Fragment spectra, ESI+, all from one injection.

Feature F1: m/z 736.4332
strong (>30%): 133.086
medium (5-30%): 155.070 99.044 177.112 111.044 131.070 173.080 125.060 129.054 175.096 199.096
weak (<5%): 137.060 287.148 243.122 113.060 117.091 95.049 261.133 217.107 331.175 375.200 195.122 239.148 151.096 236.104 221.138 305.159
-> Ion formula probably C32H66NO17+. (p = 0.57). tR 3.1 min.
Assigned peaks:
  m/z 99.044 C5H7O2+
  m/z 111.044 C6H7O2+
  m/z 125.060 C7H9O2+
  m/z 129.054 C6H9O3+
  m/z 131.070 C6H11O3+
  m/z 133.086 C6H13O3+
  m/z 137.060 C8H9O2+
  m/z 155.070 C8H11O3+
  m/z 173.080 C8H13O4+
  m/z 175.096 C8H15O4+
  m/z 177.112 C8H17O4+
  m/z 199.096 C10H15O4+
  m/z 243.122 C12H19O5+
  m/z 287.148 C14H23O6+

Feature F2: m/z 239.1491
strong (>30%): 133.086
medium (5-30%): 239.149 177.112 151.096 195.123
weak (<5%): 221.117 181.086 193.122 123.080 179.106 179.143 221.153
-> Likely pentaethylene glycol, OCCOCCOCCOCCOCCO (C10H22O6, [M+H]+). (p = 0.89). tR 3.1 min.
Candidates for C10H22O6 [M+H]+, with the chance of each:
  0.89 pentaethylene glycol, OCCOCCOCCOCCOCCO
  0.11 other
Assigned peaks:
  m/z 133.086 C6H13O3+ (piece *CCOCCOCCO)
  m/z 151.096 C6H15O4+ (piece *OCCOCCOCCO)
  m/z 177.112 C8H17O4+ (piece *CCOCCOCCOCCO)
  m/z 195.123 C8H19O5+ (C2H4O lost)
  m/z 239.149 C10H23O6+ (precursor)

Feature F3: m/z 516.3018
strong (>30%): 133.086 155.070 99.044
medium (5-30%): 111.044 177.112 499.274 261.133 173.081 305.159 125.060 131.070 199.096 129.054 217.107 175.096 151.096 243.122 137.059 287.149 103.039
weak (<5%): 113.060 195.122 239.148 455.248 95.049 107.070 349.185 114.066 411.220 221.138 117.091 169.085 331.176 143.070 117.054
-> C22H46NO12+; most likely C22H42O12 as [M+NH4]+. No structure assigned. (p = 0.81). tR 3.1 min.
Candidates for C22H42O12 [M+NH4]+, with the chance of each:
  0.11 OCCOCCOCCOCCOC1COC2C(OCCOCCOCCOCCO)COC12
  0.05 O=C(CCCCC(=O)OCCOCCOCCOCCO)OCCOCCOCCOCCO
  0.84 other
Assigned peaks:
  m/z 99.044 C5H7O2+
  m/z 103.039 C4H7O3+
  m/z 111.044 C6H7O2+
  m/z 113.060 C6H9O2+
  m/z 125.060 C7H9O2+
  m/z 129.054 C6H9O3+
  m/z 131.070 C6H11O3+
  m/z 133.086 C6H13O3+
  m/z 137.059 C8H9O2+
  m/z 151.096 C6H15O4+
  m/z 155.070 C8H11O3+
  m/z 173.081 C8H13O4+
  m/z 175.096 C8H15O4+
  m/z 177.112 C8H17O4+
  m/z 195.122 C8H19O5+
  m/z 199.096 C10H15O4+
  m/z 217.107 C10H17O5+
  m/z 239.148 C10H23O6+
  m/z 243.122 C12H19O5+
  m/z 261.133 C12H21O6+
  m/z 499.274 C22H43O12+ (NH3 lost)

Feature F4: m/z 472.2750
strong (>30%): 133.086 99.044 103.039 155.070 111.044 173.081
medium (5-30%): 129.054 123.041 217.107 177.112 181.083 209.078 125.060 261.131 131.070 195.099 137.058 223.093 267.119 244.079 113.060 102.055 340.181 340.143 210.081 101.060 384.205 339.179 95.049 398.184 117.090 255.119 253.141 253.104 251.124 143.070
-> C20H42NO11+; most likely C20H38O11 as [M+NH4]+. No structure assigned. (p = 0.74). tR 3.1 min.
Assigned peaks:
  m/z 95.049 C6H7O+
  m/z 99.044 C5H7O2+
  m/z 101.060 C5H9O2+
  m/z 103.039 C4H7O3+
  m/z 111.044 C6H7O2+
  m/z 113.060 C6H9O2+
  m/z 117.090 C6H13O2+
  m/z 125.060 C7H9O2+
  m/z 129.054 C6H9O3+
  m/z 131.070 C6H11O3+
  m/z 133.086 C6H13O3+
  m/z 143.070 C7H11O3+
  m/z 155.070 C8H11O3+
  m/z 173.081 C8H13O4+
  m/z 177.112 C8H17O4+
  m/z 217.107 C10H17O5+
  m/z 253.141 C14H21O4+
  m/z 339.179 C18H27O6+ (C2H15NO5 lost)

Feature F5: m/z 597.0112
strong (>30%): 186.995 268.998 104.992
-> Probably not a sample metabolite as such: salt cluster ion, C14H21O14Na8+. (p = 0.94). tR 3.2 min.

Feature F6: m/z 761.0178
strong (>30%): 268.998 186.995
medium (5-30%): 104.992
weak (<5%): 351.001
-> Probably not a sample metabolite as such: salt cluster ion, C18H27O18Na10+. (p = 0.85). tR 3.2 min.

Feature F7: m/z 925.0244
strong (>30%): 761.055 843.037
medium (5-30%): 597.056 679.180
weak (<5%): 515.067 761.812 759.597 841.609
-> Probably not a sample metabolite as such: salt cluster ion, C22H33O22Na12+. This scan alone may not settle the call. (p = 0.84). tR 3.2 min.

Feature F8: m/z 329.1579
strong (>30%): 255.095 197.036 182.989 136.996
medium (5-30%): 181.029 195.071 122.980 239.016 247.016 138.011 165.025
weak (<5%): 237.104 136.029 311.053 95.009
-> Ion formula probably C14H26NaO7+. This scan alone may not settle the call. Much of the strong signal is not assigned to this ion. tR 3.2 min.

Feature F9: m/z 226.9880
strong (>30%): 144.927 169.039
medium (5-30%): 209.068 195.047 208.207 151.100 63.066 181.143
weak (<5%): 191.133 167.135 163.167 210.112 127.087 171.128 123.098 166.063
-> Probably not a sample metabolite as such: salt cluster ion, C4H7O5Na4+. This scan alone may not settle the call. (p = 0.95). tR 3.3 min.

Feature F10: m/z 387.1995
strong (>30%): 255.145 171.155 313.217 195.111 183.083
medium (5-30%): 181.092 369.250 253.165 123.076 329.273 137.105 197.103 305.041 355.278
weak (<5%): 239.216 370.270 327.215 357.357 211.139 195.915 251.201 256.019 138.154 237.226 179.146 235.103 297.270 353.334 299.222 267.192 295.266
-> Ion formula probably C17H32NaO8+. This scan alone may not settle the call. Much of the strong signal is not assigned to this ion. tR 3.3 min.

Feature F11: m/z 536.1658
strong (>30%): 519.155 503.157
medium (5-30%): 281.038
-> Reads as siloxane background ion. This scan alone may not settle the call. (p = 0.93). tR 3.4 min.

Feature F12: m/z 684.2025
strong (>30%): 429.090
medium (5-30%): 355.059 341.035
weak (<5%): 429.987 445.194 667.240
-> Reads as siloxane background ion. This scan alone may not settle the call. (p = 0.93). tR 3.5 min.

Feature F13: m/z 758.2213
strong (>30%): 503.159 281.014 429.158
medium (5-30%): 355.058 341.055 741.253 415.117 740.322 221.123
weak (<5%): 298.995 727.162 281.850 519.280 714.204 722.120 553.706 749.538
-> Reads as siloxane background ion. This scan alone may not settle the call. (p = 0.93). tR 3.6 min.

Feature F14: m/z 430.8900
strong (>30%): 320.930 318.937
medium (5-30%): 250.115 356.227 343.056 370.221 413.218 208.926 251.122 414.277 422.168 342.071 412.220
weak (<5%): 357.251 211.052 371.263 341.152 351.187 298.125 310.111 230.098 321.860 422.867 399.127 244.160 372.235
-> Reads as inorganic or metal-containing ion. This scan alone may not settle the call. (p = 0.78). tR 3.6 min.

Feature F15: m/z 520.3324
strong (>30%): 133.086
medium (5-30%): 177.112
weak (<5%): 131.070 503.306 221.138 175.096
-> Likely undecaethylene glycol, OCCOCCOCCOCCOCCOCCOCCOCCOCCOCCOCCO (C22H46O12, [M+NH4]+). Likely class: Organooxygen compounds. (p = 0.87). tR 3.7 min.
Candidates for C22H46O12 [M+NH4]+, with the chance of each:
  0.87 undecaethylene glycol, OCCOCCOCCOCCOCCOCCOCCOCCOCCOCCOCCO
  0.13 other
Assigned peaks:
  m/z 131.070 C6H11O3+
  m/z 133.086 C6H13O3+ (piece *CCOCCOCCO)
  m/z 177.112 C8H17O4+ (piece *CCOCCOCCOCCO)

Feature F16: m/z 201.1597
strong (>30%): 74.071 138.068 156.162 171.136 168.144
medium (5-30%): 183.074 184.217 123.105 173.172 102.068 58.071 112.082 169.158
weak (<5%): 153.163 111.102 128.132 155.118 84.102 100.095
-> Ion formula probably C10H21N2O2+. Much of the strong signal is not assigned to this ion. tR 3.8 min.

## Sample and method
Source: Homo sapiens
MS platform: LTQ Orbitrap Velos
Treatment: mock infection (control)
Method: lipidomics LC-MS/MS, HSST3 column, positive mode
Material: primary lung fibroblasts
Time: 24 h
Dataset: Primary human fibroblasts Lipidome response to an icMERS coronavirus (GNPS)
